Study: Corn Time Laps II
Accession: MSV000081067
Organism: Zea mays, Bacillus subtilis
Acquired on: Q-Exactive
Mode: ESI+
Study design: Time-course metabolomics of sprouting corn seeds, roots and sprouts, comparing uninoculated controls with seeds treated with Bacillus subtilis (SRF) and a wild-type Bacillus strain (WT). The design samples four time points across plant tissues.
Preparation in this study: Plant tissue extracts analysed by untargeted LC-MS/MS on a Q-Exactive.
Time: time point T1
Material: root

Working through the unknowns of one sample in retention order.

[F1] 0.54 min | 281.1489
* 281.1491 [999] = precursor
* 235.1440 [235] = C13H19N2O2+ (CH2O2 lost)
* 134.0601 [102] = C8H8NO+ (C6H13NO3 lost)
* 116.0340 [40] = C4H6NO3+ (C10H15NO lost)
* 176.0708 [37] = C10H10NO2+ (C4H11NO2 lost)
* 263.1018 [26]
* 107.0489 [11] = C7H7O+ (C7H14N2O3 lost)
* 166.0500 [11] = C8H8NO3+ (C6H13NO lost)
Result: Ion C14H21N2O4+, likely [M+H]+ of C14H20N2O4; structure open. Confidence 0.75.

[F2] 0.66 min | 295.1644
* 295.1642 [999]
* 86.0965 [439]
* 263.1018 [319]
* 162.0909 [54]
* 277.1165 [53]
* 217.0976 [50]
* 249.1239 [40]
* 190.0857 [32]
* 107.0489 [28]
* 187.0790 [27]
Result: Small ions: 107.0489 C7H7O+, 86.0965 C5H12N+. Often a marker: 86.0965 (leucine or isoleucine immonium); isomers are possible.

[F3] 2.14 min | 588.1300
* 557.1135 [999] = C21H28KNO14+•
* 217.0115 [501] = C6H10KO6+
* 347.0727 [379] = C12H20KO9+
* 303.0481 [258] = C10H16KO8+
* 261.0341 [227]
* 218.0192 [212]
* 219.0180 [202]
* 319.0784 [182] = C11H20KO8+
* 279.0386 [121]
* 409.0719 [118]
Result: Ion formula probably C22H31KNO15+. Another ion of the same compound would help confirm this. Confidence 0.64.

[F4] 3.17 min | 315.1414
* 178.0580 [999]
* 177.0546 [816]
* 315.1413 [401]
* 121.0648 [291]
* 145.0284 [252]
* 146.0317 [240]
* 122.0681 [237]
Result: Ion formula probably C18H20NO4+. What was isolated is the M+1 isotope of that ion.

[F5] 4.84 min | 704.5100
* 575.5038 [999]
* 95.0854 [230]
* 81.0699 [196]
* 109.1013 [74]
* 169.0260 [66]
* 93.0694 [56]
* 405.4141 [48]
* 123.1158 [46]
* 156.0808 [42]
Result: Tentative formulas, best first: C41H70NO8+, score 0.88. The first would be C41H69NO8 as [M+H]+. Assuming C41H70NO8+: main product ions: 575.5038 C37H67O4+, 156.0808 C11H10N+, 109.1013 C8H13+, 95.0854 C7H11+, 93.0694 C7H9+, 81.0699 C6H9+.

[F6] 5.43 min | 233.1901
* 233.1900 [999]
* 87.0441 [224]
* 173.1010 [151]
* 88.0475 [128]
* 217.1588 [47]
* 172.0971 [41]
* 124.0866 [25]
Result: Unassigned.
